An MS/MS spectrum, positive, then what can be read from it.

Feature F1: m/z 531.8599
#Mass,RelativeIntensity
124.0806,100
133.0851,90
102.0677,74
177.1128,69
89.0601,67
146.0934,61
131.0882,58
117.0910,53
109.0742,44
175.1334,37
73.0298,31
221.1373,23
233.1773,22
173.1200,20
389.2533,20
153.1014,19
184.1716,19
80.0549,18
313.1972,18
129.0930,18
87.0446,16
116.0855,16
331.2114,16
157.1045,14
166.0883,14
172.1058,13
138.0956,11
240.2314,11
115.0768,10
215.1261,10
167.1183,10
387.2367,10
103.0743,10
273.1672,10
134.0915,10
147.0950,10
Fragments with one fitting formula: 167.1183 C9H15N2O+, 117.0910 C6H13O2+, 89.0601 C4H9O2+, 87.0446 C4H7O2+. Commonly read as 89.0601 (polyethylene glycol unit), though other structures fit. Formula: undetermined. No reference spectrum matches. Observed at 399 s.

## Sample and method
Source given for the study: food metagenome
MS platform: maXis
Method: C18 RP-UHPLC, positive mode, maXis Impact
Extract: ethanol
Title: GFOP - Food - Plate8 normalLQ
